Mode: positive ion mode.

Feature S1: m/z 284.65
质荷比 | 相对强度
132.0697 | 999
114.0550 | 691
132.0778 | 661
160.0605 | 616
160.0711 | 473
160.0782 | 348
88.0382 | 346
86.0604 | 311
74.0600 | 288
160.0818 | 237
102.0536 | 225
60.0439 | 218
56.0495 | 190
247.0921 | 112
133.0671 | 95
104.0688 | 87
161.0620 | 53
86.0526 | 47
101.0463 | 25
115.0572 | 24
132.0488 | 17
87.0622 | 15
Low-mass fragments fit 74.0600 C3H8NO+, 56.0495 C3H6N+. Retention 3.8 min.

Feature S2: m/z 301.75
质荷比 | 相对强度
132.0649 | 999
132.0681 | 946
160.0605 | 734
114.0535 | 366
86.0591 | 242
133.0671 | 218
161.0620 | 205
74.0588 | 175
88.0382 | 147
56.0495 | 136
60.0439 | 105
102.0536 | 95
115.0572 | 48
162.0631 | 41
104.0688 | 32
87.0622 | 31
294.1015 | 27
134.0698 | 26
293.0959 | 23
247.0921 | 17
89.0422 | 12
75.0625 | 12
Low-mass fragments fit 56.0495 C3H6N+. Retention 3.8 min.

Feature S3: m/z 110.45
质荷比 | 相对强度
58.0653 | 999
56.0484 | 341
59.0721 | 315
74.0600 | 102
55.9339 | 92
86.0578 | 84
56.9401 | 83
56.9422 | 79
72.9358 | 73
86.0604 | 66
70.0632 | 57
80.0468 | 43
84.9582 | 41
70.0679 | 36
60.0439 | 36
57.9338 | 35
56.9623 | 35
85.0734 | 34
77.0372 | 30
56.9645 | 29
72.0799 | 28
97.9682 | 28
Unassigned. Retention 3.8 min.

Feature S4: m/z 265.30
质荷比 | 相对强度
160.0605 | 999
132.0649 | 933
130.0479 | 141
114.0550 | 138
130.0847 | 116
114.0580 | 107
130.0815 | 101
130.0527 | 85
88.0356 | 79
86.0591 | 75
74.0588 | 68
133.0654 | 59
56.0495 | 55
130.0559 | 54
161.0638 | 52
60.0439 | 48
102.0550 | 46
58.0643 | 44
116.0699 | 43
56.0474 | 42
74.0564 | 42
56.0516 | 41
Low-mass fragments fit 56.0495 C3H6N+. Retention 3.8 min.

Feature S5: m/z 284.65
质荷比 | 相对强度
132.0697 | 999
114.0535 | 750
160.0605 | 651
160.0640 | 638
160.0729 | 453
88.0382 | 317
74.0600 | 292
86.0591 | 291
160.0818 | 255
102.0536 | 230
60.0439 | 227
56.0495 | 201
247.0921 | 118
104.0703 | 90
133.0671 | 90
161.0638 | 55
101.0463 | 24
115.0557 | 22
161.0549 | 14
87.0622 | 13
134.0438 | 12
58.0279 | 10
Low-mass fragments fit 74.0600 C3H8NO+, 56.0495 C3H6N+. Retention 3.8 min.

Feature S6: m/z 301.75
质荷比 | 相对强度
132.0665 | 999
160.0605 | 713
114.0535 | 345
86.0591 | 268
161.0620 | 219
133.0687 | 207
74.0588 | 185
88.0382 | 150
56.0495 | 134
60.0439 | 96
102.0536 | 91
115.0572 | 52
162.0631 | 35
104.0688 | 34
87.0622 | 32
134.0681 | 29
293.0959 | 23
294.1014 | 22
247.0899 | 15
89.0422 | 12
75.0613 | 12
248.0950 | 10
Low-mass fragments fit 56.0495 C3H6N+. Retention 3.8 min.

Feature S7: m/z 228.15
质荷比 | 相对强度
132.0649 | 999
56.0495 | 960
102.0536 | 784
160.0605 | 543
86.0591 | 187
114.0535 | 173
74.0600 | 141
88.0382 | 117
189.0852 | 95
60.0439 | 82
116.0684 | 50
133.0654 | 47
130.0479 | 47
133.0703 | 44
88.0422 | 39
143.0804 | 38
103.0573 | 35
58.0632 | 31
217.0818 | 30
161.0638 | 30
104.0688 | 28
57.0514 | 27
Low-mass fragments fit 56.0495 C3H6N+. Retention 3.8 min.

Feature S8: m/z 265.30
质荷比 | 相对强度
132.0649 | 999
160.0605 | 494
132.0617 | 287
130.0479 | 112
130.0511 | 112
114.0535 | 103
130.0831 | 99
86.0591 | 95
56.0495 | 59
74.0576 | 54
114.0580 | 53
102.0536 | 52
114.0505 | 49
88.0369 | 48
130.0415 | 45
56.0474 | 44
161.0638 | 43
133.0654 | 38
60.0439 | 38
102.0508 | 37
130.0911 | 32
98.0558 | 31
Low-mass fragments fit 56.0495 C3H6N+. Retention 3.8 min.

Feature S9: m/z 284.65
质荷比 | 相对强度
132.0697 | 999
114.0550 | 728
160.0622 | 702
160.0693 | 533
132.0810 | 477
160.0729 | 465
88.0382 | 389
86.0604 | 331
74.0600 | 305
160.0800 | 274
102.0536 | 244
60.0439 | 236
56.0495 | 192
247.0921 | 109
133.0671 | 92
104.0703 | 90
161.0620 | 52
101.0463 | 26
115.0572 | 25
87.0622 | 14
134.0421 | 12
Low-mass fragments fit 74.0600 C3H8NO+, 56.0495 C3H6N+. Retention 3.8 min.

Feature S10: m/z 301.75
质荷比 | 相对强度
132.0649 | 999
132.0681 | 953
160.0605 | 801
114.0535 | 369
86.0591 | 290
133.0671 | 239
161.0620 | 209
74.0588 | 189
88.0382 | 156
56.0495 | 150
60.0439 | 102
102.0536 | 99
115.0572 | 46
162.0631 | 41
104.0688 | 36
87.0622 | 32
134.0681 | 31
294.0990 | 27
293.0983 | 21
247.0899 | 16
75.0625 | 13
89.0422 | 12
Low-mass fragments fit 56.0495 C3H6N+. Retention 3.8 min.

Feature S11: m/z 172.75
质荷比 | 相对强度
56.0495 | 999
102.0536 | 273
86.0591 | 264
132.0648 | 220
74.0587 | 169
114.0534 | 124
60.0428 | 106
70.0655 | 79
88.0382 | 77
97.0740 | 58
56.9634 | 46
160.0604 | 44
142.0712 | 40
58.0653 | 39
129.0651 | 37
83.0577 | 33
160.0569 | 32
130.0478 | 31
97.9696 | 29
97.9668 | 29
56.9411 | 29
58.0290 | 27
Unknown. Retention 3.8 min.

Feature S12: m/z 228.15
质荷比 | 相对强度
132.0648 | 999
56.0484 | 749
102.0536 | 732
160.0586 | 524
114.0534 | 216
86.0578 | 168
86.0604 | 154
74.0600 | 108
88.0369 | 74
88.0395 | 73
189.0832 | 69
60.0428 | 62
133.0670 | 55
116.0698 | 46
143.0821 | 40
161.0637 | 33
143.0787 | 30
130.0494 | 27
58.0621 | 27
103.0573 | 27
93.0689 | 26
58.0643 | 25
Not annotated. Retention 3.8 min.

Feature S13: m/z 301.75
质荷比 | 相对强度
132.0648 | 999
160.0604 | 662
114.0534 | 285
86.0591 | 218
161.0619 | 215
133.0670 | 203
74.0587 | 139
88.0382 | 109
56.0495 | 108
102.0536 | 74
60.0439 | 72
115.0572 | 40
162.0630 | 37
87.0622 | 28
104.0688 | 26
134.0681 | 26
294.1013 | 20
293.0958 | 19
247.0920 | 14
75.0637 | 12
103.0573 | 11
Low-mass fragments fit 56.0495 C3H6N+. Retention 3.8 min.

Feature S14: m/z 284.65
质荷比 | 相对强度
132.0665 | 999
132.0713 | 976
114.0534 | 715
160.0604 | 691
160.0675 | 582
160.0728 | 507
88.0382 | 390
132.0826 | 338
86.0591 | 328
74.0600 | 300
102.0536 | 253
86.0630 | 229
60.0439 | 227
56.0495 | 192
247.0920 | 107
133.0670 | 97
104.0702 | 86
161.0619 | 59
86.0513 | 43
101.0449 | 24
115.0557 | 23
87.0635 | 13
Low-mass fragments fit 74.0600 C3H8NO+, 56.0495 C3H6N+. Retention 3.8 min.

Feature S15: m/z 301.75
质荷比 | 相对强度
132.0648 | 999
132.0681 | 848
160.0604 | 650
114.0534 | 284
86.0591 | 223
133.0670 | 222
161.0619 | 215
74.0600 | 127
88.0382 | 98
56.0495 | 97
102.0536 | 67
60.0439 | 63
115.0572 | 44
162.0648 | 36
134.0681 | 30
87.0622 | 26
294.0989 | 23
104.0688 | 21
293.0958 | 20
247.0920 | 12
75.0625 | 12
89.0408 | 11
Low-mass fragments fit 74.0600 C3H8NO+, 56.0495 C3H6N+. Retention 3.8 min.

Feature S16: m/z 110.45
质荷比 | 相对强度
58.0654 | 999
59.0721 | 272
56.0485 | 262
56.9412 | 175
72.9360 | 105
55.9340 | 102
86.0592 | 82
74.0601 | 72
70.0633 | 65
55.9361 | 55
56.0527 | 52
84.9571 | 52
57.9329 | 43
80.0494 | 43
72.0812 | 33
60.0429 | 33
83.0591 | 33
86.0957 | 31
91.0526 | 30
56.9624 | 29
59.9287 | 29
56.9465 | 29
No confident match or formula. Retention 3.8 min.

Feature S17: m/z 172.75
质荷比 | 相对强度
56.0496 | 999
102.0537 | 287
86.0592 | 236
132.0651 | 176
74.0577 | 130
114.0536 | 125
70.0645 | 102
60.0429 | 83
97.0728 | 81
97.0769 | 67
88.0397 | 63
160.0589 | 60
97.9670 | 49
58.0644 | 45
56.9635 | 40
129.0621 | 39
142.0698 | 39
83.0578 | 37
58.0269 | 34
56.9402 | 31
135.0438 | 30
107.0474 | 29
Not annotated. Retention 3.8 min.

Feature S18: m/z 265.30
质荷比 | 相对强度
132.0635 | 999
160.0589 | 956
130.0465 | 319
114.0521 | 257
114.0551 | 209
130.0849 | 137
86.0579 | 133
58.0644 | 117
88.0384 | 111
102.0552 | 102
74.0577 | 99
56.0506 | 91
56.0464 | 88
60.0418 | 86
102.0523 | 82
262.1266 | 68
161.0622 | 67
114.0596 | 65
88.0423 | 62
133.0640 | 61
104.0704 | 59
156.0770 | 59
Not annotated. Retention 3.8 min.

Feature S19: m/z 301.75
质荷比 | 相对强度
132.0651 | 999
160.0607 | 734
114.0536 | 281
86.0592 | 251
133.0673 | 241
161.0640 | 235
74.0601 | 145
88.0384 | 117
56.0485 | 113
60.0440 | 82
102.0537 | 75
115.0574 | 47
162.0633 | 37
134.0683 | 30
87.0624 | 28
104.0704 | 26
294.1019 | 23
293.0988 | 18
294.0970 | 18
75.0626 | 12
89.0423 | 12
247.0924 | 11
Low-mass fragments fit 74.0601 C3H8NO+, 60.0440 C2H6NO+. Retention 3.8 min.

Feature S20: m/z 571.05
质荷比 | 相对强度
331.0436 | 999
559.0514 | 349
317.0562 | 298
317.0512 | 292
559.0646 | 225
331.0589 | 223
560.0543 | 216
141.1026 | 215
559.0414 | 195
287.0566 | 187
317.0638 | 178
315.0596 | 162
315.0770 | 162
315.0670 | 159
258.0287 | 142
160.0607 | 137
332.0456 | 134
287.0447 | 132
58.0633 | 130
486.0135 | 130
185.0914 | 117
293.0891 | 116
Low-mass fragments fit 160.0607 C6H10NO4+, 141.1026 C7H13N2O+. Retention 3.8 min.

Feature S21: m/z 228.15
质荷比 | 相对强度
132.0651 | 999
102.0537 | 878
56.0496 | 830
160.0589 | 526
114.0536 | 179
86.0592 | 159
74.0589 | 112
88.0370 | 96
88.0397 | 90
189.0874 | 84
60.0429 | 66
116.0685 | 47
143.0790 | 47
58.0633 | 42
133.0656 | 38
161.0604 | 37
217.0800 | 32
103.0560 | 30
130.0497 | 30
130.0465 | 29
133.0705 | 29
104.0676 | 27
Low-mass fragments fit 56.0496 C3H6N+. Retention 3.8 min.

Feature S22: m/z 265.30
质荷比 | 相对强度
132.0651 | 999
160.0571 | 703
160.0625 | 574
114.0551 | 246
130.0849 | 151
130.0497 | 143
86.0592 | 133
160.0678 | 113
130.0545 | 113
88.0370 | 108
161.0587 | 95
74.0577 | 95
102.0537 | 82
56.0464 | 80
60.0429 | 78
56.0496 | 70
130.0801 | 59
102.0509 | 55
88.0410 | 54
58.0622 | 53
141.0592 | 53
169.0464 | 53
Low-mass fragments fit 56.0496 C3H6N+. Retention 3.8 min.

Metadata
Source given for the study: Water
Method: in-house method, reversed-phase LC-HRMS
Material: drinking water passive sampler extract
Repository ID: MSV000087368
